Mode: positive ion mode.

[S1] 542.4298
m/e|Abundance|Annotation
57.0704|20|C4H9+
67.0546|7|C5H7+
71.0859|9|C5H11+
81.0700|11|C6H9+
83.0857|8|C6H11+
89.0598|100|C4H9O2+
93.0699|7|C7H9+
95.0855|11|C7H11+
97.1012|19|C7H13+
107.0856|11|C8H11+
109.1012|11|C8H13+
125.0960|23|
127.1118|9|C8H15O+
133.0859|62|
177.1123|19|C8H17O4+
189.1121|14|C9H17O4+
227.1277|9|C12H19O4+
371.2278|18|C16H35O9+ loss of C11H25N
[M+NH4]+ of C27H56O9; a weak lead is CCCCCCCCCCCOCCOCCOCCOCCOCCOCCOCCOCCO or something close to it. Likely class: Organooxygen compounds. RT 318 s.
Ranked candidates for C27H56O9 [M+NH4]+: CCCCCCCCCCCOCCOCCOCCOCCOCCOCCOCCOCCO: 0.42; none of these: 0.58

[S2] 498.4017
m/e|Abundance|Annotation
57.0704|21|C4H9+
71.0859|19|C5H11+
73.0651|5|C4H9O+
81.0701|7|C6H9+
83.0857|6|C6H11+
85.1013|17|C6H13+
87.0442|7|C4H7O2+
89.0598|100|C4H9O2+
95.0856|8|C7H11+
97.1013|11|C7H13+
107.0855|4|C8H11+
125.0961|7|
133.0860|52|
177.1123|13|C8H17O4+
189.1639|7|C14H21+
243.2320|5|C15H31O2+
327.2012|11|C14H31O8+ loss of C11H25N
481.3734|5|C25H53O8+ loss of NH3
[M+NH4]+ of C25H52O8; a weak lead is CCCCCCCCCCCOCCOCCOCCOCCOCCOCCOCCO or something close to it. Likely class: Organooxygen compounds. RT 319 s.
Ranked candidates for C25H52O8 [M+NH4]+: CCCCCCCCCCCOCCOCCOCCOCCOCCOCCOCCO: 0.52; none of these: 0.48

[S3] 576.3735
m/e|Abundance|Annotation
55.0547|7|C4H7+
57.0704|20|C4H9+
67.0546|8|C5H7+
83.0857|10|C6H11+
97.1012|38|C7H13+
107.0855|11|C8H11+
109.1012|7|C8H13+
125.0961|59|
127.1117|15|C8H15O+
153.0910|8|C9H13O2+
171.1016|14|C9H15O3+
189.1121|57|C9H17O4+
227.1280|100|C12H19O4+
245.1383|7|C12H21O5+
371.2430|62|C20H35O6+
397.2223|36|
415.2329|26|C21H35O8+ loss of C8H19NO2
541.3365|19|C29H49O9+ loss of H2O + NH3
Best ion formula, uncertain: C29H54NO10+. RT 319 s.

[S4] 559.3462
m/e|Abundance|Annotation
55.0548|11|C4H7+
57.0704|28|C4H9+
67.0546|15|C5H7+
81.0701|13|C6H9+
83.0857|18|C6H11+
97.1012|58|C7H13+
107.0856|20|C8H11+
109.1012|15|C8H13+
125.0961|83|
127.1117|20|C8H15O+
153.0911|11|C9H13O2+
171.1017|15|C9H15O3+
189.1121|72|C9H17O4+
227.1279|100|C12H19O4+
371.2430|54|C20H35O6+ loss of C9H16O4
397.2224|32|C21H33O7+ loss of C8H18O3
415.2331|22|C21H35O8+ loss of C8H16O2
541.3367|13|C29H49O9+ loss of H2O
Best ion formula, uncertain: C29H51O10+. RT 320 s.

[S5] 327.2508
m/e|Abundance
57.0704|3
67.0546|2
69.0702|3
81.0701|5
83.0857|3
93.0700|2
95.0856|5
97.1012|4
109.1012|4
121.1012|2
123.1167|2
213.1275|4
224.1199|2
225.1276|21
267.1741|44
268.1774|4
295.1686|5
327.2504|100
Best ion formula, uncertain: C17H36NaO4+. This ion alone may not settle the call. RT 320 s.

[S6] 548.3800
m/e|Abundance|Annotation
57.0704|53|C4H9+
81.0701|22|C6H9+
83.0857|30|C6H11+
95.0856|23|C7H11+
97.1013|75|C7H13+
107.0856|30|C8H11+
109.1012|26|C8H13+
125.0961|100|
127.1117|40|C8H15O+
189.1122|90|C9H17O4+
201.1486|51|C11H21O3+
227.1280|80|C12H19O4+
245.1386|31|C12H21O5+
343.2483|53|C19H35O5+
369.2276|43|
371.2429|57|C20H35O6+ loss of C8H19NO3
387.2382|54|C20H35O7+ loss of C8H19NO2
513.3409|36|C28H49O8+ loss of H2O + NH3
Best ion formula, uncertain: C28H54NO9+. RT 320 s.

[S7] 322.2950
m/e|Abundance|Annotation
57.0704|5|C4H9+
71.0859|4|C5H11+
81.0701|2|
85.1013|3|
89.0598|84|
95.0856|3|
107.0702|6|C4H11O3+
133.0859|13|
151.0966|100|C6H15O4+ loss of C11H25N
152.0997|2|
304.1900|4|
[M+NH4]+ of C17H36O4; probably 2-[2-(2-undecoxyethoxy)ethoxy]ethanol, CCCCCCCCCCCOCCOCCOCCO or a near isomer. Likely class: Organooxygen compounds. RT 320 s.
Ranked candidates for C17H36O4 [M+NH4]+: 2-[2-(2-undecoxyethoxy)ethoxy]ethanol, CCCCCCCCCCCOCCOCCOCCO: 0.71; none of these: 0.29

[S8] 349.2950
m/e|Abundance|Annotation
57.0704|21|C4H9+
69.0703|3|
71.0859|18|C5H11+
73.0652|3|
81.0701|3|
83.0858|2|
85.1014|14|C6H13+
89.0598|100|
95.0856|4|
107.0703|7|C4H11O3+
109.1014|3|
121.1016|2|
133.0860|37|
151.0967|7|C6H15O4+ loss of C13H26O
177.1125|6|
195.1227|30|C8H19O5+ loss of C11H22
331.2262|2|
349.2971|3|C19H41O5+ (precursor)
[M+H]+ of C19H40O5; probably 2-[2-[2-(2-undecoxyethoxy)ethoxy]ethoxy]ethanol, CCCCCCCCCCCOCCOCCOCCOCCO or a near isomer. RT 321 s.
Ranked candidates for C19H40O5 [M+H]+: 2-[2-[2-(2-undecoxyethoxy)ethoxy]ethoxy]ethanol, CCCCCCCCCCCOCCOCCOCCOCCO: 0.71; none of these: 0.29

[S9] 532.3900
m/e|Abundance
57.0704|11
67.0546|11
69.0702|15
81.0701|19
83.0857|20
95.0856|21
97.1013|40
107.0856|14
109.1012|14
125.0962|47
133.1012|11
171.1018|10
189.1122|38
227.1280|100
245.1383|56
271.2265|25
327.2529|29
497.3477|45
By mass alone: 171.1018 C9H15O3+, 109.1012 C8H13+, 107.0856 C8H11+, 97.1013 C7H13+, 95.0856 C7H11+, 83.0857 C6H11+, 81.0701 C6H9+, 69.0702 C5H9+, 67.0546 C5H7+, 57.0704 C4H9+. No confident formula. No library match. RT 321 s.

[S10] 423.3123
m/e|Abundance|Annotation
57.0704|29|C4H9+
67.0546|36|C5H7+
69.0703|65|C5H9+
81.0701|90|C6H9+
83.0857|33|C6H11+
93.0699|32|C7H9+
95.0856|88|C7H11+
97.0649|100|C6H9O+
107.0855|34|C8H11+
109.1013|63|C8H13+
121.1013|47|
123.1168|34|C9H15+
125.0598|90|C7H9O2+
133.1011|29|
135.1169|30|C10H15+
143.0703|62|C7H11O3+
245.2265|35|C18H29+ loss of C7H14O5
263.2368|55|C18H31O+ loss of C7H12O4
C25H43O5+; most likely C25H42O5 as [M+H]+. No structure assigned. RT 321 s.

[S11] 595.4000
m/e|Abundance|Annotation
69.0703|45|C5H9+
81.0701|95|C6H9+
93.0701|74|C7H9+
95.0856|100|C7H11+
97.1013|43|C7H13+
105.0697|47|C8H9+
107.0856|92|C8H11+
109.0651|44|C7H9O+
109.1013|93|C8H13+
119.0856|54|C9H11+
121.1010|62|
125.0961|70|
127.1120|62|C8H15O+
133.1012|72|
135.1168|49|C10H15+
145.1011|54|C11H13+
147.1171|57|C11H15+
161.1326|61|C12H17+
Best ion formula, uncertain: C37H55O6+. RT 322 s.

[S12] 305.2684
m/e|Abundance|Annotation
57.0704|33|C4H9+
69.0702|2|
71.0859|27|C5H11+
81.0701|3|
83.0858|2|
85.1013|21|C6H13+
89.0598|100|
91.0542|2|
95.0855|2|
97.1013|3|
107.0704|6|C4H11O3+ loss of C13H26O
107.0855|2|
109.1012|2|
119.0853|2|
121.1012|2|
133.0860|18|
137.0596|3|
151.0966|30|C6H15O4+ loss of C11H22
[M+H]+ of C17H36O4; probably 2-[2-(2-undecoxyethoxy)ethoxy]ethanol, CCCCCCCCCCCOCCOCCOCCO or a near isomer. Likely class: Organooxygen compounds. RT 322 s.
Ranked candidates for C17H36O4 [M+H]+: 2-[2-(2-undecoxyethoxy)ethoxy]ethanol, CCCCCCCCCCCOCCOCCOCCO: 0.70; 2-[2-[2-(2-methyldecoxy)ethoxy]ethoxy]ethanol, CCCCCCCCC(C)COCCOCCOCCO: 0.04; none of these: 0.26

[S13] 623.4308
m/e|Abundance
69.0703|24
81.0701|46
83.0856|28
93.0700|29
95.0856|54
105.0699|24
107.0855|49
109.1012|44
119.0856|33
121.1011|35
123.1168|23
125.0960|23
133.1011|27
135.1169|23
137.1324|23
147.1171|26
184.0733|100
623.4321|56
Tentative formulas, best first: C39H59O6+, score 0.65. The first would be C39H58O6 as [M+H]+. Assuming C39H59O6+: main product ions: 147.1171 C11H15+, 137.1324 C10H17+, 135.1169 C10H15+, 123.1168 C9H15+, 119.0856 C9H11+, 109.1012 C8H13+, 107.0855 C8H11+, 105.0699 C8H9+, 95.0856 C7H11+, 93.0700 C7H9+, 83.0856 C6H11+, 81.0701 C6H9+, 69.0703 C5H9+. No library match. RT 323 s.

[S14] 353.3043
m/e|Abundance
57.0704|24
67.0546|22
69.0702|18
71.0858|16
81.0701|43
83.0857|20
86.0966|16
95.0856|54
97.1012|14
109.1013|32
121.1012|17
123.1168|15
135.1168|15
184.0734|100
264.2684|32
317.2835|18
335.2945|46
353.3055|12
Precursor loses H2O to 335.2945, 2 H2O to 317.2835. By mass alone: 135.1168 C10H15+, 123.1168 C9H15+, 109.1013 C8H13+, 97.1012 C7H13+, 95.0856 C7H11+, 86.0966 C5H12N+, 83.0857 C6H11+, 81.0701 C6H9+, 71.0858 C5H11+, 69.0702 C5H9+, 67.0546 C5H7+, 57.0704 C4H9+. No confident formula. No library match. RT 323 s.

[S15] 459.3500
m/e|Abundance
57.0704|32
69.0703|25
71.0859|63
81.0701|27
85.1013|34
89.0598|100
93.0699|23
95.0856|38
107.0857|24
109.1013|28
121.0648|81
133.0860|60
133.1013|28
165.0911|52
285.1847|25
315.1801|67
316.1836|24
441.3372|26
By mass alone: 109.1013 C8H13+, 107.0857 C8H11+, 95.0856 C7H11+, 93.0699 C7H9+, 89.0598 C4H9O2+, 85.1013 C6H13+, 81.0701 C6H9+, 71.0859 C5H11+, 69.0703 C5H9+, 57.0704 C4H9+. Often a marker: 89.0598 (polyethylene glycol unit); isomers are possible. No confident formula. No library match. RT 324 s.

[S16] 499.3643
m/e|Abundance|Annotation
69.0703|36|C5H9+
81.0701|100|C6H9+
83.0857|47|C6H11+
87.0442|33|C4H7O2+
95.0856|68|C7H11+
97.1013|56|C7H13+
107.0856|45|C8H11+
109.1012|53|C8H13+
121.1013|49|
125.0962|56|
135.1169|33|C10H15+
149.0963|31|C10H13O+
167.1068|35|C10H15O2+
191.1066|32|C12H15O2+
209.1173|99|C12H17O3+
227.1276|33|C12H19O4+
245.1375|36|C12H21O5+
463.3446|31|C28H47O5+ loss of 2 H2O
Best ion formula, uncertain: C28H51O7+. A better scan would help confirm this. RT 324 s.

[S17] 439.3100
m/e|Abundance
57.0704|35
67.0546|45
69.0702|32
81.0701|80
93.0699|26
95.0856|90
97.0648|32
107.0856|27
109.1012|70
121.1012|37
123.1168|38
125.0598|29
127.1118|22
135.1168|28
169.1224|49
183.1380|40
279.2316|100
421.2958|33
By mass alone: 135.1168 C10H15+, 123.1168 C9H15+, 109.1012 C8H13+, 107.0856 C8H11+, 95.0856 C7H11+, 93.0699 C7H9+, 81.0701 C6H9+, 69.0702 C5H9+, 67.0546 C5H7+, 57.0704 C4H9+. Tentative formulas, best first: C23H43N4O2S+, score 0.39. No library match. RT 325 s.

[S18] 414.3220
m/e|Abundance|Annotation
57.0704|24|C4H9+
69.0702|7|C5H9+
71.0859|51|C5H11+
81.0701|14|C6H9+
83.0856|7|C6H11+
85.1013|31|C6H13+
89.0598|61|
93.0700|12|C7H9+
95.0856|17|C7H11+
107.0855|7|C8H11+
109.1013|11|C8H13+
119.0856|8|C9H11+
121.0648|68|C8H9O+
133.0860|29|
165.0912|46|C10H13O2+
209.1173|13|C12H17O3+
271.1538|100|C14H23O5+ loss of C9H21N
397.2956|7|C23H41O5+ loss of NH3
[M+NH4]+ of C23H40O5; a weak lead is nonoxynol 4, CCCCCCCCCc1ccc(OCCOCCOCCOCCO)cc1 or something close to it. RT 325 s.
Ranked candidates for C23H40O5 [M+NH4]+: CCCCCCC(C)(C)c1ccc(OCCOCCOCCOCCO)cc1: 0.30; nonoxynol 4, CCCCCCCCCc1ccc(OCCOCCOCCOCCO)cc1: 0.19; none of these: 0.51

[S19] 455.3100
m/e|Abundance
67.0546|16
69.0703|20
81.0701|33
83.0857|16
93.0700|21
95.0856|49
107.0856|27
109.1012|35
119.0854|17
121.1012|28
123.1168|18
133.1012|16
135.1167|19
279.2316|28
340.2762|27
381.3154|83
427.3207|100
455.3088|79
By mass alone: 135.1167 C10H15+, 123.1168 C9H15+, 119.0854 C9H11+, 109.1012 C8H13+, 107.0856 C8H11+, 95.0856 C7H11+, 93.0700 C7H9+, 83.0857 C6H11+, 81.0701 C6H9+, 69.0703 C5H9+, 67.0546 C5H7+. No confident formula. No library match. RT 325 s.

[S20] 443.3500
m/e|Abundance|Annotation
57.0704|16|C4H9+
69.0703|55|C5H9+
71.0859|16|C5H11+
81.0701|40|C6H9+
83.0857|27|C6H11+
95.0856|47|C7H11+
97.0649|73|C6H9O+
97.1012|23|C7H13+
107.0855|18|C8H11+
109.1012|33|C8H13+
115.0754|15|C6H11O2+
121.1012|27|
123.1168|17|C9H15+
125.0598|100|C7H9O2+
135.1168|26|C10H15+
143.0704|68|C7H11O3+
265.2523|34|C18H33O+ loss of C11H14O2
443.3535|20|C29H47O3+ (precursor)
Best ion formula, uncertain: C29H47O3+. A better scan would help confirm this. RT 325 s.

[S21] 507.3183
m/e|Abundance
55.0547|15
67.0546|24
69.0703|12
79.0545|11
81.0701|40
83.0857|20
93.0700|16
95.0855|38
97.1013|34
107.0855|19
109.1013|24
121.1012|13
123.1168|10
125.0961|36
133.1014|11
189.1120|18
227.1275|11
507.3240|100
By mass alone: 123.1168 C9H15+, 109.1013 C8H13+, 107.0855 C8H11+, 97.1013 C7H13+, 95.0855 C7H11+, 93.0700 C7H9+, 83.0857 C6H11+, 81.0701 C6H9+, 79.0545 C6H7+, 69.0703 C5H9+, 67.0546 C5H7+, 55.0547 C4H7+. Tentative formulas, best first: C25H47O10+, score 0.28. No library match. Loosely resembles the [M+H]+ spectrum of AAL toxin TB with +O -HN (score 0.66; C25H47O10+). RT 325 s.

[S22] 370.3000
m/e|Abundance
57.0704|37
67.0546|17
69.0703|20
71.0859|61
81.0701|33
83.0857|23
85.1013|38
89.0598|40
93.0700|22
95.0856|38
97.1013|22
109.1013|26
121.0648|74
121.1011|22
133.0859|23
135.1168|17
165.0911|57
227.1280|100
By mass alone: 135.1168 C10H15+, 109.1013 C8H13+, 97.1013 C7H13+, 95.0856 C7H11+, 93.0700 C7H9+, 89.0598 C4H9O2+, 85.1013 C6H13+, 83.0857 C6H11+, 81.0701 C6H9+, 71.0859 C5H11+, 69.0703 C5H9+, 67.0546 C5H7+, 57.0704 C4H9+. Often a marker: 89.0598 (polyethylene glycol unit); isomers are possible. No confident formula. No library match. RT 326 s.

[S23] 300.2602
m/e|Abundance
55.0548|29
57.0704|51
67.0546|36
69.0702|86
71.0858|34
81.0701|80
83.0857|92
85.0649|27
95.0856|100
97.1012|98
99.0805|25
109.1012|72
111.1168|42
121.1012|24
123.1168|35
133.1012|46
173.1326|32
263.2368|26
Best ion formula, uncertain: C18H35O3+. What was isolated is the M+1 isotope of that ion. RT 326 s.

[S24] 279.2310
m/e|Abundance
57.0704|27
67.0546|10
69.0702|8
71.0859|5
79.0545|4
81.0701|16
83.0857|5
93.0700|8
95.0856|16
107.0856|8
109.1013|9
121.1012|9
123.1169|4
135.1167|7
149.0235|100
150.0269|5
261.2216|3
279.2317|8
The ion is C18H31O2+. May be an in-source fragment. Some main peaks are unassigned, so the spectrum may be mixed. RT 327 s.

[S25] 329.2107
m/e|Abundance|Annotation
57.0704|2|
81.0700|2|
95.0856|3|
171.0805|4|
184.0735|5|
187.1118|100|C13H15O+ loss of C8H14O2
188.1152|4|
199.1117|5|C14H15O+ loss of C7H14O2
213.1276|7|C15H17O+ loss of C6H12O2
227.1434|7|C16H19O+ loss of C5H10O2
264.2684|2|
269.1898|12|C19H25O+ loss of C2H4O2
293.2476|5|
329.2113|16|C21H29O3+ (precursor)
[M+H]+ of C21H28O3; a weak lead is methyl 7-oxodehydroabietate, COC(=O)C1(C)CCCC2(C)c3ccc(C(C)C)cc3C(=O)CC12 or something close to it. Likely class: Prenol lipids. RT 328 s.
Ranked candidates for C21H28O3 [M+H]+: methyl 7-oxodehydroabietate, COC(=O)C1(C)CCCC2(C)c3ccc(C(C)C)cc3C(=O)CC12: 0.36; COC(=O)C1(C)CCCC2(C)c3cc(O)c(C(C)C)cc3C=CC12: 0.06; C=C(C)c1cc(O)cc2c1CCC1C(C)(C(=O)OC)CCCC21C: 0.05; none of these: 0.53

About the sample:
Sample origin: Homo sapiens
Acquired on: Q Exactive
This injection: material: oral cavity; clinical group: healthy; extract: ethanol-water (9:1); method: C18 positive ESI, Q Exactive
Study: Amerindians UrbanizationGradient
Accession: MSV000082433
